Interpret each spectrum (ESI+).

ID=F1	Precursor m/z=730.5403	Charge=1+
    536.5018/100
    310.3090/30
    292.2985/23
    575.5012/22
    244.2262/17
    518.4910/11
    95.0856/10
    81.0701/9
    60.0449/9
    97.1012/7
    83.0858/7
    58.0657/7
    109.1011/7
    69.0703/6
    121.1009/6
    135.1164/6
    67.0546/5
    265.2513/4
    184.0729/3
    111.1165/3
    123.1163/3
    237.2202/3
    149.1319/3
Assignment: Low-mass fragments fit 135.1164 C10H15+, 121.1009 C9H13+, 109.1011 C8H13+, 97.1012 C7H13+, 95.0856 C7H11+, 83.0858 C6H11+, 81.0701 C6H9+, 69.0703 C5H9+, 67.0546 C5H7+, 60.0449 C2H6NO+, 58.0657 C3H8N+. Tentative formulas, best first: C40H76NO10+ (100% of fragment height). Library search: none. Retention 1331 s.

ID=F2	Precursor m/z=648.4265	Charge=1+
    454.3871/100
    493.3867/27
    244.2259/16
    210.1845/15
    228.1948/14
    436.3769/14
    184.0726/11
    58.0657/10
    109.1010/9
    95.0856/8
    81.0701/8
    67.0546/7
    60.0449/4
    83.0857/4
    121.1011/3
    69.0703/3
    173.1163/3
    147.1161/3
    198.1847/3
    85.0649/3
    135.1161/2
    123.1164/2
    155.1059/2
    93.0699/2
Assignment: Low-mass fragments fit 109.1010 C8H13+, 95.0856 C7H11+, 81.0701 C6H9+, 67.0546 C5H7+, 58.0657 C3H8N+. Tentative formulas, best first: C33H62NO11+ (100% of fragment height). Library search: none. Retention 1332 s.

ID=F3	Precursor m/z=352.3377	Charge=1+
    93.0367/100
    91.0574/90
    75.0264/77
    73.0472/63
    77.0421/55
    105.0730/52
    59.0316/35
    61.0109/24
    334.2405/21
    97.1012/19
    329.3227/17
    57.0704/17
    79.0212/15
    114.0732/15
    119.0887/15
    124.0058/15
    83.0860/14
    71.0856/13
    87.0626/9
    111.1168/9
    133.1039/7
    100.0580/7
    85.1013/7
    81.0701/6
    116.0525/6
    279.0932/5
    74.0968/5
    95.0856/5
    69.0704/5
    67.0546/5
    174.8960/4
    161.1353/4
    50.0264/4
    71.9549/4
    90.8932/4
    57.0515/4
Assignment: Low-mass fragments fit 111.1168 C8H15+, 97.1012 C7H13+, 95.0856 C7H11+, 85.1013 C6H13+, 83.0860 C6H11+, 81.0701 C6H9+, 74.0968 C4H12N+, 71.0856 C5H11+. No formula scored well. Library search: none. Retention 1332 s.

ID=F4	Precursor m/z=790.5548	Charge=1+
    104.0706/100 = C4H10NO2+
    589.5168/62 = C38H69O4+
    81.0701/15 = C6H9+
    95.0856/15 = C7H11+
    56.0501/13 = C3H6N+
    83.0858/12 = C6H11+
    69.0703/10 = C5H9+
    97.1012/10 = C7H13+
    109.1011/9 = C8H13+
    135.1164/9 = C10H15+
    121.1009/9 = C9H13+
    237.2200/8 = C16H29O+
    67.0547/7 = C5H7+
    123.1164/6 = C9H15+
    149.1317/5 = C11H17+
    111.1167/5 = C8H15+
    57.0706/4
    55.0547/4
    184.0726/4
    93.0699/4
    219.2102/3
    137.1320/3
    107.0854/3
    163.1476/3
    279.2663/3
    71.0860/3
    128.1176/2
Assignment: Probably PS 36:1, C42H80NO10P, as [M+H]+. Retention 1333 s.

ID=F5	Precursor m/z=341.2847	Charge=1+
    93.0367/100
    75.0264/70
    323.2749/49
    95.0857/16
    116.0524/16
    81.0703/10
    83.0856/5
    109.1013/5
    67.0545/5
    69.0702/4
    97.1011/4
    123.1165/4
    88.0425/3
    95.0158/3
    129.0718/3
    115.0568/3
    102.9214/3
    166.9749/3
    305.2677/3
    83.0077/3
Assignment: Neutral losses: H2O to 323.2749. Low-mass fragments fit 95.0857 C7H11+, 83.0856 C6H11+, 81.0703 C6H9+. No formula scored well. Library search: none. Retention 1334 s.

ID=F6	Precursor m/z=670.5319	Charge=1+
    494.3798/100 = C24H52N3O7+
    145.0605/11 = C5H9N2O3+
    515.3696/10 = C27H51N2O7+
    280.2625/8 = C18H34NO+
    115.0868/7 = C5H11N2O+
    308.2563/4
    106.0500/3
    395.2877/3
    233.2263/2
    109.1012/2
    74.0965/2
Assignment: C37H72N3O7+; most likely C37H68N2O7 as [M+NH4]+. No structure assigned. Likely class: Carboxylic acids and derivatives. A better scan would help confirm this. Retention 1334 s.
Structure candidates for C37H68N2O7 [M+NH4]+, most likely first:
- CCCCCCCC=CC(CCCCCCC(=O)NCC(=O)NC(CO)C(=O)O)OC(=O)CCCCCCCCCCCCCC: 0.30
- not listed: 0.70

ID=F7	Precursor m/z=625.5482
    115.0864/100 = C5H11N2O+
    70.0655/27 = C4H8N+
    365.3150/17 = C22H41N2O2+
    366.2991/9 = C22H40NO3+
    383.3251/8 = C22H43N2O3+
    347.3057/8
    116.0706/6 = C5H10NO2+
    351.2980/5
    159.0758/3
    357.3092/3
    133.0966/3
    95.0855/3
    141.0650/3
    333.2876/2
    97.1012/2
    369.3088/2
    352.2825/2
Assignment: C37H73N2O5+; most likely C37H72N2O5 as [M+H]+. No structure assigned. Likely class: Carboxylic acids and derivatives. Retention 1335 s.
Structure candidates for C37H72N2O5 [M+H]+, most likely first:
- Ornithine-containing lipid, CC(C)CCCCCCCCCCCC(=O)OC(CCCCCCCCCCCC(C)C)CC(=O)NC(CCCN)C(=O)O: 0.19
- CCCCCCCCCCCCCCC(CC(=O)NC(CCCN)C(=O)O)OC(=O)CCCCCCCCCCCC(C)C (in silico): 0.05
- not listed: 0.76

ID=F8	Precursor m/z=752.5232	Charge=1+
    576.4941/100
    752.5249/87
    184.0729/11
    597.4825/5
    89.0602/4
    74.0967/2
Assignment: Neutral losses: C6H8O6 to 576.4941. Tentative formulas, best first: C37H74N3O12+ (88% of fragment height); C40H75NNaO10+ (92% of fragment height). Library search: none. Retention 1335 s.

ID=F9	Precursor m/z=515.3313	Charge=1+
    145.0603/100 = C5H9N2O3+
    280.2623/66 = C18H34NO+
    308.2577/51 = C19H34NO2+
    395.2891/43 = C22H39N2O4+
    233.2251/33 = C17H29+
    251.2357/29 = C17H31O+
    89.0599/19 = C4H9O2+
    106.0500/10 = C3H8NO3+
    97.1011/8 = C7H13+
    413.3003/8 = C22H41N2O5+
    95.0858/7 = C7H11+
    137.1318/7 = C10H17+
    57.0704/5 = C4H9+
    111.1166/5 = C8H15+
    83.0862/5 = C6H11+
    403.2398/5
    71.0862/4 = C5H11+
    81.0703/4 = C6H9+
    89.0419/4
    211.2451/4
    114.8601/4
Assignment: C26H47N2O8+; most likely C26H46N2O8 as [M+H]+. No structure assigned. Retention 1336 s.

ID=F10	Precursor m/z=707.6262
    129.1019/100 = C6H13N2O+
    411.3568/42 = C24H47N2O3+
    84.0810/27 = C5H10N+
    707.6259/24 = precursor
    393.3467/23 = C24H45N2O2+
    429.3682/17 = C24H49N2O4+
    116.0703/14 = C5H10NO2+
    375.3355/14 = C24H43N2O+
    380.3142/12 = C23H42NO3+
    147.1122/11 = C6H15N2O2+
    184.0723/6
    173.0917/6 = C7H13N2O3+
    70.0654/6 = C4H8N+
    115.0864/5 = C5H11N2O+
    155.0811/4 = C7H11N2O2+
    104.0706/4
    606.3737/3
    95.0857/2
    83.0857/2
    495.2631/2
Assignment: Best ion formula, uncertain: C43H83N2O5+. Retention 1336 s.

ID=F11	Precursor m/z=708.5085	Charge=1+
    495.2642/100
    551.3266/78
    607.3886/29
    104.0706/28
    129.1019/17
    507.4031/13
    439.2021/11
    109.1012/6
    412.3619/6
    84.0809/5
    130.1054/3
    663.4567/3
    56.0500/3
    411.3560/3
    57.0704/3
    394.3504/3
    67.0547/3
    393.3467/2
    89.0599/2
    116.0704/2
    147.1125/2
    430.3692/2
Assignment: Low-mass fragments fit 129.1019 C6H13N2O+, 109.1012 C8H13+, 104.0706 C4H10NO2+, 84.0809 C5H10N+. No formula scored well. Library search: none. Retention 1336 s.

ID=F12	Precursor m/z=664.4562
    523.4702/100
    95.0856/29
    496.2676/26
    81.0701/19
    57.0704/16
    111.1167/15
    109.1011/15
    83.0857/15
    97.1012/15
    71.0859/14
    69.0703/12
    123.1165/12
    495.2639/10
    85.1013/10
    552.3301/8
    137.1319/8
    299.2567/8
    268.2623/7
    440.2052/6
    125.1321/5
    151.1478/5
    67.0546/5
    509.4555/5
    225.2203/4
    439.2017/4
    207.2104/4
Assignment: Low-mass fragments fit 151.1478 C11H19+, 137.1319 C10H17+, 125.1321 C9H17+, 123.1165 C9H15+, 111.1167 C8H15+, 109.1011 C8H13+, 97.1012 C7H13+, 95.0856 C7H11+, 85.1013 C6H13+, 83.0857 C6H11+, 81.0701 C6H9+, 71.0859 C5H11+, 69.0703 C5H9+, 57.0704 C4H9+. No formula scored well. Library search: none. Retention 1337 s.

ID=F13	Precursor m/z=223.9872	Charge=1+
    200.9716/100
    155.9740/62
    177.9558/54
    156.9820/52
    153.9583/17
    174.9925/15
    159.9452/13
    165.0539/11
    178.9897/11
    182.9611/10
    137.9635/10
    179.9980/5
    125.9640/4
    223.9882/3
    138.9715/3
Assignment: Likely inorganic or metal-containing ion. Retention 1338 s.

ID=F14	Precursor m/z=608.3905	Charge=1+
    332.2240/100
    350.2344/93
    336.2385/91 = C16H34NO6+
    453.3558/81 = C27H49O5+
    335.2427/57 = C17H35O6+
    109.1010/44 = C8H13+
    334.2394/42
    124.0060/40
    354.2488/39
    184.0726/30 = C5H15NO4P+
    58.0657/27 = C3H8N+
    250.2523/27 = C17H32N+
    572.4472/25
    353.2532/25
    95.0857/22 = C7H11+
    467.3711/21 = C28H51O5+
    81.0702/18 = C6H9+
    126.0017/17
    173.1165/17 = C9H17O3+
    83.0858/16 = C6H11+
    352.2505/15
    57.0705/14 = C4H9+
    67.0546/14 = C5H7+
    69.0701/13 = C5H9+
    590.4556/12
    155.1065/12 = C9H15O2+
    97.1011/12 = C7H13+
    123.1164/12 = C9H15+
    554.4238/11
    496.2659/11 = C22H43NO9P+
    71.0858/10 = C5H11+
    152.0366/9
    137.1321/7 = C10H17+
    85.1014/7 = C6H13+
    111.1168/7 = C8H15+
    440.2027/6 = C18H35NO9P+
Assignment: Composition C30H59NO9P+; not identified further. Likely class: Glycerophospholipids. A better scan would help confirm this. Retention 1339 s.

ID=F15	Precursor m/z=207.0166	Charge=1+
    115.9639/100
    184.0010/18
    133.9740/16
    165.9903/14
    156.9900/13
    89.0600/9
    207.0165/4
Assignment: Likely inorganic or metal-containing ion. Retention 1339 s.

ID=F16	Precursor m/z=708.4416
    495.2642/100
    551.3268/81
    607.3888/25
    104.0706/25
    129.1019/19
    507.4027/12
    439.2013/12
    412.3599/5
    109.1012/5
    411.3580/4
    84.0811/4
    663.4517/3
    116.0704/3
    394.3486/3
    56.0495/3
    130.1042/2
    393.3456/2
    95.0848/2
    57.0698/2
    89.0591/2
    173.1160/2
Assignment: Low-mass fragments fit 129.1019 C6H13N2O+, 104.0706 C4H10NO2+. No formula scored well. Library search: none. Retention 1339 s.

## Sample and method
Source: Planococcus maritimus
Mass spectrometer: Q Exactive Plus
Preparation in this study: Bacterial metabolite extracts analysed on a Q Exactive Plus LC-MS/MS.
Material: bacterial metabolite extract
Setting: Wadden Sea isolate
Study: microbeMASST submission MPI Bremen
